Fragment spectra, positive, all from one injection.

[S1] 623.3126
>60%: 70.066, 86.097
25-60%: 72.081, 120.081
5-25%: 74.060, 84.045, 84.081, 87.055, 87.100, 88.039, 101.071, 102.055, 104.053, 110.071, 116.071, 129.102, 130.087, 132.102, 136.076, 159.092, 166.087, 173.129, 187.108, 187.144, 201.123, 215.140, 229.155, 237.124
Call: Low-mass fragments fit 116.071 C5H10NO2+, 102.055 C4H8NO2+, 86.097 C5H12N+, 84.081 C5H10N+, 84.045 C4H6NO+, 74.060 C3H8NO+, 72.081 C4H10N+, 70.066 C4H8N+. No confident formula. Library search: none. Eluted at 141 s.

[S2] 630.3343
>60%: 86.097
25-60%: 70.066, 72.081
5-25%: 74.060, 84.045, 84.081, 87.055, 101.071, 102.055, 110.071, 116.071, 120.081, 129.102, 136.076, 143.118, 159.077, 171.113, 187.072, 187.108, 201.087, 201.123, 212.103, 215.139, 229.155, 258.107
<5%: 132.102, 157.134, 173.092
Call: Low-mass fragments fit 116.071 C5H10NO2+, 102.055 C4H8NO2+, 101.071 C4H9N2O+, 86.097 C5H12N+, 84.081 C5H10N+, 84.045 C4H6NO+, 72.081 C4H10N+, 70.066 C4H8N+. No confident formula. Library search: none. Eluted at 142 s.

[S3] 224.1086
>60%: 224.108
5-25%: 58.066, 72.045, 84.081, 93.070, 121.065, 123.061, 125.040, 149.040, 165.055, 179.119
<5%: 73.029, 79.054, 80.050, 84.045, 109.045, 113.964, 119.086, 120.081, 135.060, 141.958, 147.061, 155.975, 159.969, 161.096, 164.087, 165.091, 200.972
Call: Losses from the precursor: C2H4O2 to 164.087. Low-mass fragments fit 119.086 C9H11+, 93.070 C7H9+, 80.050 C5H6N+, 79.054 C6H7+, 73.029 C3H5O2+, 72.045 C3H6NO+, 58.066 C3H8N+. No confident formula. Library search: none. Eluted at 143 s.

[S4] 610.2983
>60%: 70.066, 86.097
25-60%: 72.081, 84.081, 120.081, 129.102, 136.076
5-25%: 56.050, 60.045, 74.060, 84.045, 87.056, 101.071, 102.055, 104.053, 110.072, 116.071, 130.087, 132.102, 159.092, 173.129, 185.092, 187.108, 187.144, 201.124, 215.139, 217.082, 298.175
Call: Low-mass fragments fit 116.071 C5H10NO2+, 102.055 C4H8NO2+, 86.097 C5H12N+, 84.081 C5H10N+, 84.045 C4H6NO+, 74.060 C3H8NO+, 72.081 C4H10N+, 70.066 C4H8N+. No confident formula. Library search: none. Eluted at 144 s.

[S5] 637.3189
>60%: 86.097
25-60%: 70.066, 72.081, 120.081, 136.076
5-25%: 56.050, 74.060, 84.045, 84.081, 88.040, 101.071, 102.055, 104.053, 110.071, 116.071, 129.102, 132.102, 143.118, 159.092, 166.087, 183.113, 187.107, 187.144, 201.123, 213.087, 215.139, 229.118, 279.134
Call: Low-mass fragments fit 116.071 C5H10NO2+, 102.055 C4H8NO2+, 86.097 C5H12N+, 84.081 C5H10N+, 84.045 C4H6NO+, 74.060 C3H8NO+, 72.081 C4H10N+, 70.066 C4H8N+. Tentative formulas, best first: C28H49N2O14+ (96% of fragment height). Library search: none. Eluted at 145 s.

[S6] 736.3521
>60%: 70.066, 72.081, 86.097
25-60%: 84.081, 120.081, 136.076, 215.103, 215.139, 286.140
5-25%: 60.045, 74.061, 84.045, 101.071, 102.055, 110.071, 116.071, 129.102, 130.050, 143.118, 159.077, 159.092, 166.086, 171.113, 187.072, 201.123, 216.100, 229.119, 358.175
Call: Low-mass fragments fit 116.071 C5H10NO2+, 102.055 C4H8NO2+, 101.071 C4H9N2O+, 86.097 C5H12N+, 84.081 C5H10N+, 84.045 C4H6NO+, 72.081 C4H10N+, 70.066 C4H8N+. No confident formula. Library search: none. Eluted at 148 s.

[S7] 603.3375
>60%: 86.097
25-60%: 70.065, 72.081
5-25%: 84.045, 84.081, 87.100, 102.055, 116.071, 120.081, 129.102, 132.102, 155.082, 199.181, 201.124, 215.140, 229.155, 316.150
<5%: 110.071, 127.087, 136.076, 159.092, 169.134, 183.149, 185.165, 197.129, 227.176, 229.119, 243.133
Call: Low-mass fragments fit 116.071 C5H10NO2+, 102.055 C4H8NO2+, 86.097 C5H12N+, 84.081 C5H10N+, 84.045 C4H6NO+, 72.081 C4H10N+, 70.065 C4H8N+. No confident formula. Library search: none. Eluted at 153 s.

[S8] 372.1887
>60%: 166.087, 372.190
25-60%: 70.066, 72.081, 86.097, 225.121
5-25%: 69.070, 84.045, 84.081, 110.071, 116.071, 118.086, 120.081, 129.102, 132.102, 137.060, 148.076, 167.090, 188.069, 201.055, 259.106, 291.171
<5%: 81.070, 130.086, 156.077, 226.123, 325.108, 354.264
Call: [M+Na]+ of C18H27N3O4; a weak lead is Ile-Ala-Phe, CCC(C)C(N)C(=O)NC(C)C(=O)NC(Cc1ccccc1)C(=O)O or something close to it. Confidence 0.51. Eluted at 154 s.
Ranked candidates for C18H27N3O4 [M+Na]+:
  11% Ile-Ala-Phe, CCC(C)C(N)C(=O)NC(C)C(=O)NC(Cc1ccccc1)C(=O)O
  89% none of these

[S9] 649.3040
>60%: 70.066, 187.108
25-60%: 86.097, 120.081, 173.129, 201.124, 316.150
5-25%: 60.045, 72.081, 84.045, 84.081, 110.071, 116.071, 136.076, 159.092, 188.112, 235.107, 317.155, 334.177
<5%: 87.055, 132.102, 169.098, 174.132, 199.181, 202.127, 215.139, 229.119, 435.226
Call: Low-mass fragments fit 159.092 C10H11N2+, 116.071 C5H10NO2+, 86.097 C5H12N+, 84.081 C5H10N+, 84.045 C4H6NO+, 72.081 C4H10N+, 70.066 C4H8N+, 60.045 C2H6NO+. Tentative formulas, best first: C26H45N6O13+ (97% of fragment height). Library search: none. Eluted at 157 s.

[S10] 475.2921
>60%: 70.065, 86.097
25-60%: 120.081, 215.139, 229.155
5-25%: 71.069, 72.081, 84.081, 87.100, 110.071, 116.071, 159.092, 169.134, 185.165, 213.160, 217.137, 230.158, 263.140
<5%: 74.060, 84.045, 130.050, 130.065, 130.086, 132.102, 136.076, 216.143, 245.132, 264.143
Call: C25H39N4O5+; most likely C25H38N4O5 as [M+H]+. No structure assigned. Class: Polypeptides. This scan alone may not settle the call. Confidence 0.90. Eluted at 162 s.
Ranked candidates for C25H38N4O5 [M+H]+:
  11% CCC(C)C(N)C(=O)NC(Cc1ccccc1)C(=O)N1CCCC1C(=O)NC(C(=O)O)C(C)C (in silico)
  4% CCC(C)C(NC(=O)C(N)Cc1ccccc1)C(=O)N1CCCC1C(=O)NC(C(=O)O)C(C)C (in silico)
  85% none of these

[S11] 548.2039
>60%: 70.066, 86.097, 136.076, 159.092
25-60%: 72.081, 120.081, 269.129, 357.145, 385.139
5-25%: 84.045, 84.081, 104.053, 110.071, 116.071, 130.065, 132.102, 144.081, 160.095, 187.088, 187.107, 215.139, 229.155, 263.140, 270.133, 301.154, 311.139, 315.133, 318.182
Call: C29H30N3O8+; most likely C29H29N3O8 as [M+H]+. No structure assigned. Class: Carboxylic acids and derivatives. This scan alone may not settle the call. Confidence 0.91. Eluted at 163 s.
Ranked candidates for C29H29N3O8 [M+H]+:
  33% CC(=O)NC1Cc2cccc(c2)Oc2cc(ccc2O)CC(C(=O)O)NC(=O)C(Cc2ccc(O)cc2)NC1=O
  18% CC(=O)NC1Cc2ccc(cc2)Oc2cc(ccc2O)CC(C(=O)O)N=C(O)C(Cc2ccc(O)cc2)N=C1O
  49% none of these

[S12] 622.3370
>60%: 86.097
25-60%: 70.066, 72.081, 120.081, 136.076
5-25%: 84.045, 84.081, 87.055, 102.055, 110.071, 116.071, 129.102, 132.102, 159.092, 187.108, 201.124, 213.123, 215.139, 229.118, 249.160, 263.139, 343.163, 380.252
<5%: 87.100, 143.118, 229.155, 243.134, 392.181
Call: Low-mass fragments fit 159.092 C10H11N2+, 116.071 C5H10NO2+, 102.055 C4H8NO2+, 86.097 C5H12N+, 84.081 C5H10N+, 84.045 C4H6NO+, 72.081 C4H10N+, 70.066 C4H8N+. No confident formula. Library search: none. Eluted at 164 s.

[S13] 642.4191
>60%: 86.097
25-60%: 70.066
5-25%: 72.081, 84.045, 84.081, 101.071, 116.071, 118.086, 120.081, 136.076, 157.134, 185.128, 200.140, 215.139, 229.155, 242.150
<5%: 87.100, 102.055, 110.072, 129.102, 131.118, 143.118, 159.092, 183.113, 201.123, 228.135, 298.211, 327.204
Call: Ion formula C30H56N7O8+; adduct and structure open. Class: Carboxylic acids and derivatives. This scan alone may not settle the call. Confidence 0.94. Eluted at 168 s.

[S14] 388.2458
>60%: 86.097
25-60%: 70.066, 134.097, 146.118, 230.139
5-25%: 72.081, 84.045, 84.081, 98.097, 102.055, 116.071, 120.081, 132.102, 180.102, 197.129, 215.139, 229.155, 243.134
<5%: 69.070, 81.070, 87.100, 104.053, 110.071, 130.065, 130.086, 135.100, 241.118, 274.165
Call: Low-mass fragments fit 134.097 C9H12N+, 116.071 C5H10NO2+, 98.097 C6H12N+, 86.097 C5H12N+, 84.081 C5H10N+, 84.045 C4H6NO+, 72.081 C4H10N+, 70.066 C4H8N+. No confident formula. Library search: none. Eluted at 169 s.

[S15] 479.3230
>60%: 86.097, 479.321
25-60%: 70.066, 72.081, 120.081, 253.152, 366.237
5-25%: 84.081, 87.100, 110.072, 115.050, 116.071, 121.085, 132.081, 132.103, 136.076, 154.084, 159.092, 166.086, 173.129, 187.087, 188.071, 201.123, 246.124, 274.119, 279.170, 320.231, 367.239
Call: Tentative composition C23H44N4NaO5+. This ion alone may not settle the call. Confidence 0.64. Eluted at 172 s.

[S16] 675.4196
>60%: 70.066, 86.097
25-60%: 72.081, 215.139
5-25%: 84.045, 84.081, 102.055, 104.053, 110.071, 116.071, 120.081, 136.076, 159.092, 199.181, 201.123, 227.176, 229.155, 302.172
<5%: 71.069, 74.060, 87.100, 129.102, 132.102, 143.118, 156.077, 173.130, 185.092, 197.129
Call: Low-mass fragments fit 159.092 C10H11N2+, 116.071 C5H10NO2+, 102.055 C4H8NO2+, 86.097 C5H12N+, 84.081 C5H10N+, 84.045 C4H6NO+, 72.081 C4H10N+, 70.066 C4H8N+. No confident formula. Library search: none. Eluted at 176 s.

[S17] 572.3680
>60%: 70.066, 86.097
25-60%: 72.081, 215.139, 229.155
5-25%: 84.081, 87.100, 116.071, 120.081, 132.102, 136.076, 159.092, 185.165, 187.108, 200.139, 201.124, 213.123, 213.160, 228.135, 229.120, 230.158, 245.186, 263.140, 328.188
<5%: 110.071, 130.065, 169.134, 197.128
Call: Low-mass fragments fit 159.092 C10H11N2+, 116.071 C5H10NO2+, 86.097 C5H12N+, 84.081 C5H10N+, 72.081 C4H10N+, 70.066 C4H8N+. No confident formula. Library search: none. Eluted at 182 s.

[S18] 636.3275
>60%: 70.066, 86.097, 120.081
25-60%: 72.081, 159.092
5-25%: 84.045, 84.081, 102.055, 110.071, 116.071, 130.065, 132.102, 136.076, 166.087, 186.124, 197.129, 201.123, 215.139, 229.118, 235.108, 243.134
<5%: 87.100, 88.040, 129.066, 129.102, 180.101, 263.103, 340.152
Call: Tentative composition C30H46N5O10+. Confidence 0.56. Eluted at 183 s.

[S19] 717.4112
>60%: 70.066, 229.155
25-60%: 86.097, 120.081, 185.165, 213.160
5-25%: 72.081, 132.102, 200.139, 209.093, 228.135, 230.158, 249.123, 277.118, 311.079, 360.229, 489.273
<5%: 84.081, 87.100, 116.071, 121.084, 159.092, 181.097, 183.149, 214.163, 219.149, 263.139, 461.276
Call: Low-mass fragments fit 86.097 C5H12N+, 72.081 C4H10N+, 70.066 C4H8N+. No confident formula. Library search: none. Eluted at 188 s.

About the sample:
Sample origin: Mus musculus
Instrument: Q Exactive
Study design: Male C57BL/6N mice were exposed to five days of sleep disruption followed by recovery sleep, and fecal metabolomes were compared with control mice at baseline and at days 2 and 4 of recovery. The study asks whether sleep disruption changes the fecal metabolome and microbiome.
Sample metadata: material: feces; method: C18 UHPLC, Q Exactive, positive mode; strain: C57BL/6N
Project: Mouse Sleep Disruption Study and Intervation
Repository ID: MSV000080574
